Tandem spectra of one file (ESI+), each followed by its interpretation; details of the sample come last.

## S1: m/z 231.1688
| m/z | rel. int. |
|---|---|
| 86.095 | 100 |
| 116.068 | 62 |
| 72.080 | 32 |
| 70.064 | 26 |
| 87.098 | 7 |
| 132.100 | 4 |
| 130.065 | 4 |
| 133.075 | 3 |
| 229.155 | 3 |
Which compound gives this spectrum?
[M+H]+ of C11H22N2O3; a weak lead is H-Ile-Val-OH, CCC(C)C(N)C(=O)NC(C(=O)O)C(C)C or something close to it. Class: Carboxylic acids and derivatives. Estimated probability 0.59. Eluted at 56 s.
Structure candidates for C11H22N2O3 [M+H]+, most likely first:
H-Ile-Val-OH, CCC(C)C(N)C(=O)NC(C(=O)O)C(C)C: 0.11
Leucylvaline, CC(C)CC(N)C(=O)NC(C(=O)O)C(C)C: 0.09
none of these: 0.80
Peaks:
70.064 = C4H8N+
72.080 = C4H10N+
86.095 = C5H12N+
116.068 = C5H10NO2+

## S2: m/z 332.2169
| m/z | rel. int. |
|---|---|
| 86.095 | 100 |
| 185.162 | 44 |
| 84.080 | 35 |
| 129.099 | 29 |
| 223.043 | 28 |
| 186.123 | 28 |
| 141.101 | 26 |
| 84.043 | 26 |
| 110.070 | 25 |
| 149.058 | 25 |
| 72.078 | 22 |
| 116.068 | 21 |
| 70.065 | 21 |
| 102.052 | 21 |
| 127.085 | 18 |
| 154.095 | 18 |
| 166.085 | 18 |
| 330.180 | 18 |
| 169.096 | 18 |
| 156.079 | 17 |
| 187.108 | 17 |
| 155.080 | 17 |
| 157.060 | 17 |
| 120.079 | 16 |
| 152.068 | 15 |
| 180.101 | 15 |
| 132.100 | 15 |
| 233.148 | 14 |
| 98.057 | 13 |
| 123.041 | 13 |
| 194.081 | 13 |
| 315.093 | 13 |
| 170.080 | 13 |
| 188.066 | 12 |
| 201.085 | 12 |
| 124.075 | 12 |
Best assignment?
Tentative composition C15H30N3O5+. Estimated probability 0.56. Eluted at 47 s.
Peaks:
70.065 = C4H8N+
84.043 = C4H6NO+
84.080 = C5H10N+
86.095 = C5H12N+
110.070 = C5H8N3+
116.068 = C5H10NO2+
123.041 = C5H5N3O+•
124.075 = C7H10NO+
127.085 = C6H11N2O+
132.100 = C6H14NO2+
141.101 = C7H13N2O+
149.058 = C9H9O2+
154.095 = C7H12N3O+
155.080 = C7H11N2O2+
156.079 = C11H10N+
157.060 = C6H9N2O3+
166.085 = C9H12NO2+
169.096 = C8H13N2O2+
170.080 = C8H12NO3+
180.101 = C10H14NO2+
185.162 = C10H21N2O+
201.085 = C8H13N2O4+
233.148 = C10H21N2O4+ (C5H9NO lost)

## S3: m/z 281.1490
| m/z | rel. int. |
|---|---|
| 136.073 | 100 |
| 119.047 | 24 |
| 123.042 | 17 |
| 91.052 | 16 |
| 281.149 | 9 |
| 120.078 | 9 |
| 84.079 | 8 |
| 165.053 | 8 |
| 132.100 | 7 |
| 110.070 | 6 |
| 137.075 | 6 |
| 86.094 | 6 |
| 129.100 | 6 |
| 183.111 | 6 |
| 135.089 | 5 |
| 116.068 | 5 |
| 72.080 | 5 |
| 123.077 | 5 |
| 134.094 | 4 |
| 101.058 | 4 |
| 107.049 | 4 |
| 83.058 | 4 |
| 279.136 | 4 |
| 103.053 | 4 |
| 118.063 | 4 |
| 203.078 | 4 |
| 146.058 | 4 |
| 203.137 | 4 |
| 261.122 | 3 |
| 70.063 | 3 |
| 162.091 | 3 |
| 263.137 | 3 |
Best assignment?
[M+H]+ of C14H20N2O4; a weak lead is Tyrosyl-Valine, CC(C)C(NC(=O)C(N)Cc1ccc(O)cc1)C(=O)O or something close to it. Class: Carboxylic acids and derivatives. Estimated probability 0.52. Eluted at 36 s.
Structure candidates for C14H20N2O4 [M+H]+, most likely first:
Tyrosyl-Valine, CC(C)C(NC(=O)C(N)Cc1ccc(O)cc1)C(=O)O: 0.52
Val-Tyr, CC(C)C(N)C(=O)NC(Cc1ccc(O)cc1)C(=O)O: 0.04
none of these: 0.44
Peaks:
72.080 = C4H10N+
83.058 = C4H7N2+
84.079 = C5H10N+
86.094 = C5H12N+
91.052 = C7H7+
101.058 = C5H9O2+
103.053 = C8H7+
107.049 = C7H7O+
118.063 = C8H8N+
119.047 = C8H7O+
123.042 = C7H7O2+
129.100 = C6H13N2O+
132.100 = C6H14NO2+
134.094 = C9H12N+
135.089 = C8H11N2+
136.073 = C8H10NO+
165.053 = C9H9O3+
183.111 = C9H15N2O2+ (C5H6O2 lost)
281.149 = precursor

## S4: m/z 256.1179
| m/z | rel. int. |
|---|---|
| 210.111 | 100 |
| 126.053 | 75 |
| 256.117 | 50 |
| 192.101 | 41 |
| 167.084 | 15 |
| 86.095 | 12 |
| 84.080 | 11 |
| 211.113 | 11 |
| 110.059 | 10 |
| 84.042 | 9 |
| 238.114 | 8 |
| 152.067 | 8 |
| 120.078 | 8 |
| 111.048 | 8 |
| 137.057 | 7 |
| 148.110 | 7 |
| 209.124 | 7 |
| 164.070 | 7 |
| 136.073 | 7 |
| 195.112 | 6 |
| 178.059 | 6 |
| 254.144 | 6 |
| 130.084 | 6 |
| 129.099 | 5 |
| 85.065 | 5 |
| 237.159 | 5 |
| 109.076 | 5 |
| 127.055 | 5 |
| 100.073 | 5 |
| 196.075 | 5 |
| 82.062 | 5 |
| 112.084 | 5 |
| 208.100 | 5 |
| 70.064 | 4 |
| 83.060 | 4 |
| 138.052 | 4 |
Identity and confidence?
Tentative composition C12H18NO5+. Estimated probability 0.69. Eluted at 34 s.
Peaks:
70.064 = C4H8N+
84.042 = C4H6NO+
84.080 = C5H10N+
85.065 = C5H9O+
86.095 = C5H12N+
110.059 = C6H8NO+
126.053 = C6H8NO2+
130.084 = C6H12NO2+
136.073 = C8H10NO+
137.057 = C8H9O2+
138.052 = C7H8NO2+
148.110 = C10H14N+
164.070 = C9H10NO2+ (C3H8O3 lost)
192.101 = C11H14NO2+ (CH2O2 + H2O lost)
210.111 = C11H16NO3+ (CH2O2 lost)
256.117 = precursor

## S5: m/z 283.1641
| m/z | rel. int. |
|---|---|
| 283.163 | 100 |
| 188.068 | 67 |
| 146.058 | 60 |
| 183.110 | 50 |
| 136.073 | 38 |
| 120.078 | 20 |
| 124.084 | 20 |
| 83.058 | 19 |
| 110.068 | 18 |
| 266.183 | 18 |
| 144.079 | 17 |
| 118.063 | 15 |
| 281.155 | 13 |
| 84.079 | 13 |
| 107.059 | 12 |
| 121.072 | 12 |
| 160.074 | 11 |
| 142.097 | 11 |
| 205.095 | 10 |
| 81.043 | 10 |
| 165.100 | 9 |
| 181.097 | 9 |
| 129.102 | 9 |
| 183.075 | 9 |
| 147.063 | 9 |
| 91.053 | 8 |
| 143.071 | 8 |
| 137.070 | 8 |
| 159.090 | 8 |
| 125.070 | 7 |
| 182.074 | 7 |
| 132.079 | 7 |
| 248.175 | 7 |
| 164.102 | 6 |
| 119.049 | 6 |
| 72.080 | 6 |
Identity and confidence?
Tentative composition C14H23N2O4+. This scan alone may not settle the call. Estimated probability 0.58. Eluted at 49 s.
Peaks:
72.080 = C4H10N+
81.043 = C4H5N2+
84.079 = C5H10N+
91.053 = C7H7+
107.059 = C6H7N2+
118.063 = C8H8N+
119.049 = C8H7O+
125.070 = C6H9N2O+
129.102 = C6H13N2O+
132.079 = C9H10N+
137.070 = C7H9N2O+
143.071 = C10H9N+•
144.079 = C10H10N+
146.058 = C9H8NO+
165.100 = C9H13N2O+
183.075 = C8H11N2O3+
183.110 = C9H15N2O2+
188.068 = C11H10NO2+ (C3H13NO2 lost)
205.095 = C11H13N2O2+ (C3H10O2 lost)
283.163 = precursor

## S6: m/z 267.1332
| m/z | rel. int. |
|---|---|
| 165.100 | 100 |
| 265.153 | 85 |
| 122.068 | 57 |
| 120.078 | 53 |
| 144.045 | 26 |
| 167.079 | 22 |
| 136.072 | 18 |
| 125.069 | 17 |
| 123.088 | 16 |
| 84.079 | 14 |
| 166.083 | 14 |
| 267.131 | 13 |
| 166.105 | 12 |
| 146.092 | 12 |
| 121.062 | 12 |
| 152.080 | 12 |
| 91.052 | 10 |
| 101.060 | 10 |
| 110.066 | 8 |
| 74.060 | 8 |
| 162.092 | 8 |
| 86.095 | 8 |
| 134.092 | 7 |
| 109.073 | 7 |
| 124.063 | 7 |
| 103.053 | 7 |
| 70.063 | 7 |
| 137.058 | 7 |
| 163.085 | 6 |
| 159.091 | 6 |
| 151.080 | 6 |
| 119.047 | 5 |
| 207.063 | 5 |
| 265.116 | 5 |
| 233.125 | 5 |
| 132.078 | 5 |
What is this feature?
Tentative composition C13H19N2O4+. Estimated probability 0.65. Eluted at 54 s.
Structure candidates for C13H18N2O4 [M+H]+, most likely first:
H-Thr-Phe-OH, CC(O)C(N)C(=O)NC(Cc1ccccc1)C(=O)O: 0.18
none of these: 0.82
Peaks:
74.060 = C3H8NO+
84.079 = C5H10N+
86.095 = C5H12N+
91.052 = C7H7+
103.053 = C8H7+
119.047 = C8H7O+
125.069 = C6H9N2O+
132.078 = C9H10N+
137.058 = C8H9O2+
163.085 = C9H11N2O+
165.100 = C9H13N2O+
166.083 = C9H12NO2+
167.079 = C8H11N2O2+
207.063 = C11H11O4+ (C2H8N2 lost)
267.131 = precursor

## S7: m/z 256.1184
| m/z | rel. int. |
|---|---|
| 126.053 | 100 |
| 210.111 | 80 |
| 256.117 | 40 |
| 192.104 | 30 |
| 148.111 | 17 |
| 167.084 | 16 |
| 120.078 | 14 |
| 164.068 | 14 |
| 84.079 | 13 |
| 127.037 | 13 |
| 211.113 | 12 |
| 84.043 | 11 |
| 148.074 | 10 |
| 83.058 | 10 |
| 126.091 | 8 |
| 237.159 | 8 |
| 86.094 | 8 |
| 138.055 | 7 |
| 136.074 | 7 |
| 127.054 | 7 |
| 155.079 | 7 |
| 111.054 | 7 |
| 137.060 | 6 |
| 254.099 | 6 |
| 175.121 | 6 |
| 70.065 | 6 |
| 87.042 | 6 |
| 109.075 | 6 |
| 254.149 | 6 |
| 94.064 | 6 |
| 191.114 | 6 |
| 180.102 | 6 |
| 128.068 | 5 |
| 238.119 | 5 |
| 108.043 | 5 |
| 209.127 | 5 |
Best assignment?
Tentative composition C12H18NO5+. Estimated probability 0.69. Eluted at 38 s.
Peaks:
70.065 = C4H8N+
84.043 = C4H6NO+
84.079 = C5H10N+
87.042 = C4H7O2+
94.064 = C6H8N+
108.043 = C6H6NO+
126.053 = C6H8NO2+
126.091 = C7H12NO+
127.037 = C6H7O3+
128.068 = C6H10NO2+
136.074 = C8H10NO+
148.074 = C9H10NO+
148.111 = C10H14N+
164.068 = C9H10NO2+ (C3H8O3 lost)
210.111 = C11H16NO3+ (CH2O2 lost)
256.117 = precursor

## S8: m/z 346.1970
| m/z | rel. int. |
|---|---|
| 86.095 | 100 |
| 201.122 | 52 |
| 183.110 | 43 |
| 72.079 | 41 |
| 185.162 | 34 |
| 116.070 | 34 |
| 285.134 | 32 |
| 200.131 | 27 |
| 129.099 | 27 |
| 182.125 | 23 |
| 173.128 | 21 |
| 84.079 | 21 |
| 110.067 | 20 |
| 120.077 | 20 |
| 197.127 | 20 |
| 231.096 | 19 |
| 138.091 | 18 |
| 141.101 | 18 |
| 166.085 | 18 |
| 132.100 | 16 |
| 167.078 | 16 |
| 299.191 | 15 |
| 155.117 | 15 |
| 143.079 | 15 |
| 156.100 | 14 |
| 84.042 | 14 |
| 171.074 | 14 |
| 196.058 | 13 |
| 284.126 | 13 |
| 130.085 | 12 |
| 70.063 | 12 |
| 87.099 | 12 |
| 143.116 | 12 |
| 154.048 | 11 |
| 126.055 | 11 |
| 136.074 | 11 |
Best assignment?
Tentative composition C15H28N3O6+. This scan alone may not settle the call. Estimated probability 0.78. Eluted at 40 s.
Structure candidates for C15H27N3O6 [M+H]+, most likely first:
Leu-Asp-Val, CC(C)CC(N)C(=O)NC(CC(=O)O)C(=O)NC(C(=O)O)C(C)C: 0.11
Asp-Ile-Val, CCC(C)C(NC(=O)C(N)CC(=O)O)C(=O)NC(C(=O)O)C(C)C: 0.09
Asp-Leu-Val, CC(C)CC(NC(=O)C(N)CC(=O)O)C(=O)NC(C(=O)O)C(C)C: 0.04
Leu-Val-Asp, CC(C)CC(N)C(=O)NC(C(=O)NC(CC(=O)O)C(=O)O)C(C)C: 0.04
none of these: 0.72
Peaks:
70.063 = C4H8N+
72.079 = C4H10N+
84.042 = C4H6NO+
84.079 = C5H10N+
86.095 = C5H12N+
116.070 = C5H10NO2+
126.055 = C6H8NO2+
130.085 = C6H12NO2+
132.100 = C6H14NO2+
136.074 = C8H10NO+
138.091 = C8H12NO+
141.101 = C7H13N2O+
143.079 = C6H11N2O2+
143.116 = C7H15N2O+
154.048 = C7H8NO3+
155.117 = C8H15N2O+
156.100 = C8H14NO2+
166.085 = C9H12NO2+
171.074 = C7H11N2O3+
173.128 = C8H17N2O2+
183.110 = C9H15N2O2+
185.162 = C10H21N2O+
197.127 = C10H17N2O2+
201.122 = C9H17N2O3+
231.096 = C9H15N2O5+

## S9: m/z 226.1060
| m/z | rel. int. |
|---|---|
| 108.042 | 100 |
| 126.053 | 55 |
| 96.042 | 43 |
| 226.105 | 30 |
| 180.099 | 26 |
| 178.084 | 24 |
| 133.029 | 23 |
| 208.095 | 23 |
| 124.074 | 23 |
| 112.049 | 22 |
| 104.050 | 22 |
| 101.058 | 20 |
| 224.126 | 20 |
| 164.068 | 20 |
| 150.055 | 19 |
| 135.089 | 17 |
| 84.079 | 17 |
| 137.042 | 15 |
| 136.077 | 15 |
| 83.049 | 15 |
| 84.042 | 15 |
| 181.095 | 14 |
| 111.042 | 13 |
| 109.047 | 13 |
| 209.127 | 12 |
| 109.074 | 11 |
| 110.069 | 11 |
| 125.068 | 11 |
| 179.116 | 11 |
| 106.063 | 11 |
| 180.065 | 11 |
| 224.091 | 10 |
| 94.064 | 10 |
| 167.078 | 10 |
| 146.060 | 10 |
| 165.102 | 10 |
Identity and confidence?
Ion C11H16NO4+, likely [M+H]+ of C11H15NO4; structure open. Estimated probability 0.82. Eluted at 22 s.
Peaks:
83.049 = C5H7O+
84.042 = C4H6NO+
84.079 = C5H10N+
94.064 = C6H8N+
101.058 = C5H9O2+
106.063 = C7H8N+
108.042 = C6H6NO+
111.042 = C6H7O2+
124.074 = C7H10NO+
126.053 = C6H8NO2+
164.068 = C9H10NO2+ (C2H6O2 lost)
178.084 = C10H12NO2+ (CH4O2 lost)
180.065 = C9H10NO3+ (C2H6O lost)
180.099 = C10H14NO2+ (CH2O2 lost)
208.095 = C11H14NO3+ (H2O lost)
226.105 = precursor

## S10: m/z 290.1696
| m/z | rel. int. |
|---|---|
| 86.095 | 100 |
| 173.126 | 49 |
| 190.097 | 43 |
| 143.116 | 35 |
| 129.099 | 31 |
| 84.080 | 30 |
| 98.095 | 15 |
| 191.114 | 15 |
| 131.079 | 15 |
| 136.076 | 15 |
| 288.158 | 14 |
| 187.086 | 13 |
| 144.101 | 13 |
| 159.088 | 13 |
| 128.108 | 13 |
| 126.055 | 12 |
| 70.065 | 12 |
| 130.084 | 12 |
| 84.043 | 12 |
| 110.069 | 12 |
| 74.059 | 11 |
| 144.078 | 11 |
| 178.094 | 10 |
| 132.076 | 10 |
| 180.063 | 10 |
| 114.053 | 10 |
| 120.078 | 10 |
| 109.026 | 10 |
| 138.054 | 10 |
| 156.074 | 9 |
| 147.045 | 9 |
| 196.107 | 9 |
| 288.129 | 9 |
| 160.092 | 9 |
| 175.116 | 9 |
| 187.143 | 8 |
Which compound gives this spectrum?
Ion C12H24N3O5+, likely [M+H]+ of C12H23N3O5; structure open. This scan alone may not settle the call. Estimated probability 0.80. Eluted at 39 s.
Peaks:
70.065 = C4H8N+
74.059 = C3H8NO+
84.043 = C4H6NO+
84.080 = C5H10N+
86.095 = C5H12N+
98.095 = C6H12N+
114.053 = C5H8NO2+
130.084 = C6H12NO2+
132.076 = C4H10N3O2+
138.054 = C7H8NO2+
143.116 = C7H15N2O+
144.078 = C10H10N+
144.101 = C7H14NO2+
156.074 = C6H10N3O2+
173.126 = C8H17N2O2+
180.063 = C9H10NO3+
187.086 = C11H11N2O+
187.143 = C9H19N2O2+
190.097 = C10H12N3O+
196.107 = C9H14N3O2+ (C3H10O3 lost)

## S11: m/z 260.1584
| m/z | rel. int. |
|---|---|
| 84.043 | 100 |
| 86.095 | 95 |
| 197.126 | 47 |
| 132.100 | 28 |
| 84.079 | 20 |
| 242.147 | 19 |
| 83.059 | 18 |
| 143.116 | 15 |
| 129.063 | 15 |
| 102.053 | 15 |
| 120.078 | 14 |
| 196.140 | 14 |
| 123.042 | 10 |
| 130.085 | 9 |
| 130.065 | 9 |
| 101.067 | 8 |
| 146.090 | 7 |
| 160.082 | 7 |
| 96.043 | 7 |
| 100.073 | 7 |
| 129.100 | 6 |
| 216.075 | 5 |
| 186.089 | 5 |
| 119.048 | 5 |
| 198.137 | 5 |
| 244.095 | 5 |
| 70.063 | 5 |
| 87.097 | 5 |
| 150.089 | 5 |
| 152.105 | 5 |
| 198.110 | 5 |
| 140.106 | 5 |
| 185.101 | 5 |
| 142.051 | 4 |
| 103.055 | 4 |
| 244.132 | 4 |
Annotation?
Ion C11H22N3O4+, likely [M+H]+ of C11H21N3O4; structure open. Class: Carboxylic acids and derivatives. This scan alone may not settle the call. Estimated probability 0.87. Eluted at 31 s.
Peaks:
70.063 = C4H8N+
83.059 = C4H7N2+
84.043 = C4H6NO+
84.079 = C5H10N+
86.095 = C5H12N+
96.043 = C5H6NO+
102.053 = C4H8NO2+
119.048 = C8H7O+
123.042 = C7H7O2+
129.063 = C5H9N2O2+
129.100 = C6H13N2O+
130.065 = C9H8N+
130.085 = C6H12NO2+
132.100 = C6H14NO2+
140.106 = C8H14NO+
143.116 = C7H15N2O+
146.090 = C5H12N3O2+
150.089 = C9H12NO+
152.105 = C9H14NO+
197.126 = C10H17N2O2+ (CH5NO2 lost)
198.110 = C10H16NO3+ (CH6N2O lost)
242.147 = C11H20N3O3+ (H2O lost)

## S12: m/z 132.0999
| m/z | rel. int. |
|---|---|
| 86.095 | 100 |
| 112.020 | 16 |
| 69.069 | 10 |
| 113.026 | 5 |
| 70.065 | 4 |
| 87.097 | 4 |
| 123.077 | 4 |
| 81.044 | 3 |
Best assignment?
Ion C6H14NO2+, likely [M+H]+ of C6H13NO2; structure open. Class: Carboxylic acids and derivatives. Estimated probability 0.74. Eluted at 24 s.
Structure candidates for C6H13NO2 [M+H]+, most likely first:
Isoleucine, CCC(C)C(N)C(=O)O: 0.18
Leucine, CC(C)CC(N)C(=O)O: 0.08
Norleucine, CCCCC(N)C(=O)O: 0.05
none of these: 0.69
Peaks:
69.069 = C5H9+ (CH5NO2 lost)
70.065 = C4H8N+ (C2H6O2 lost)
86.095 = C5H12N+ (CH2O2 lost)

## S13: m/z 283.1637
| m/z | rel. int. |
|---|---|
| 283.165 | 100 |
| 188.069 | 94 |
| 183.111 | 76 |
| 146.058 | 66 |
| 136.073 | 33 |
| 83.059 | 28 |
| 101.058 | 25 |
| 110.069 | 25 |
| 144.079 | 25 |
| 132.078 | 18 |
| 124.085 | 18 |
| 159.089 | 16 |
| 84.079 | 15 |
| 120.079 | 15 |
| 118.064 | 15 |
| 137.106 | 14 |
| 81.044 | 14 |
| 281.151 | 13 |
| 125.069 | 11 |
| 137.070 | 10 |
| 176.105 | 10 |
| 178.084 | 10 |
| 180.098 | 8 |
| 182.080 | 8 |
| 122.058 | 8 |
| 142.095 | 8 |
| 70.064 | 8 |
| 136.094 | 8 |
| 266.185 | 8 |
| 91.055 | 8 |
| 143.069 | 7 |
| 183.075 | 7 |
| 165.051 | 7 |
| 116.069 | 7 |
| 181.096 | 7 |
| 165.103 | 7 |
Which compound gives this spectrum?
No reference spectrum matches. Tentative formulas, best first: C14H23N2O4+ (score 0.40, explains 83%). Mass differences fit C6H10O4 to 137.106. By mass alone: 137.106 C8H13N2+, 118.064 C8H8N+, 116.069 C5H10NO2+, 84.079 C5H10N+, 83.059 C4H7N2+, 81.044 C4H5N2+, 70.064 C4H8N+. Commonly read as 84.079 (lysine or pipecolate immonium), though other structures fit. Eluted at 53 s.

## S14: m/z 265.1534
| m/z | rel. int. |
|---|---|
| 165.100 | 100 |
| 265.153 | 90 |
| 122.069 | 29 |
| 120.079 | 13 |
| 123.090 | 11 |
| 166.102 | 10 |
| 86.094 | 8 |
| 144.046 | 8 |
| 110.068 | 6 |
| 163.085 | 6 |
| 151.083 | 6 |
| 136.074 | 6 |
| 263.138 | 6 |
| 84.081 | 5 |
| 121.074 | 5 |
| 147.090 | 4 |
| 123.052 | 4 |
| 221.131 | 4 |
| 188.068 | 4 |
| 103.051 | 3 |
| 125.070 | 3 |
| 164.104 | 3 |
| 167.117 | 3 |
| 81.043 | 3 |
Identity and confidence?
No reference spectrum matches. Tentative formulas, best first: C14H21N2O3+ (score 0.35, explains 63%). By mass alone: 86.094 C5H12N+, 84.081 C5H10N+. Eluted at 49 s.

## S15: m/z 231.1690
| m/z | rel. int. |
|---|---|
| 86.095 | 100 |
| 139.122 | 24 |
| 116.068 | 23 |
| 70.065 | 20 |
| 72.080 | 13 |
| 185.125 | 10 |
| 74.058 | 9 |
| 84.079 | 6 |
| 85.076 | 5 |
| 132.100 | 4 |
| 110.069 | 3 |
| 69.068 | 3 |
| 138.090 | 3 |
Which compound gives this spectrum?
[M+H]+ of C11H22N2O3; a weak lead is H-Ile-Val-OH, CCC(C)C(N)C(=O)NC(C(=O)O)C(C)C or something close to it. Class: Carboxylic acids and derivatives. Estimated probability 0.56. Eluted at 42 s.
Structure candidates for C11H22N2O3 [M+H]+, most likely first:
H-Ile-Val-OH, CCC(C)C(N)C(=O)NC(C(=O)O)C(C)C: 0.11
Leucylvaline, CC(C)CC(N)C(=O)NC(C(=O)O)C(C)C: 0.09
none of these: 0.80
Peaks:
70.065 = C4H8N+
72.080 = C4H10N+
74.058 = C3H8NO+
84.079 = C5H10N+
85.076 = C4H9N2+
86.095 = C5H12N+
139.122 = C8H15N2+ (C3H8O3 lost)
185.125 = C9H17N2O2+ (C2H6O lost)

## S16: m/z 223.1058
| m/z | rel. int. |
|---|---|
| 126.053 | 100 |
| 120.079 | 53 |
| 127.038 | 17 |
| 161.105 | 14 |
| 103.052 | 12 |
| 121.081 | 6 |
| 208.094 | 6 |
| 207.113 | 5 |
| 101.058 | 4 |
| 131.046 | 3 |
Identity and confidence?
Ion C11H15N2O3+, likely [M+H]+ of C11H14N2O3; structure open. Class: Carboxylic acids and derivatives. Estimated probability 0.90. Eluted at 49 s.
Structure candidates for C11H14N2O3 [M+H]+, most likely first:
Glycyl-phenylalanine, NCC(=O)NC(Cc1ccccc1)C(=O)O: 0.43
none of these: 0.57
Peaks:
103.052 = C8H7+
126.053 = C6H8NO2+ (C5H7NO lost)
127.038 = C6H7O3+ (C5H8N2 lost)
161.105 = C10H13N2+ (CH2O3 lost)

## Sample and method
Source: Homo sapiens
MS platform: maXis
Material: homogenized human fecal material
Method: positive polarity, maXis Q-TOF
Project: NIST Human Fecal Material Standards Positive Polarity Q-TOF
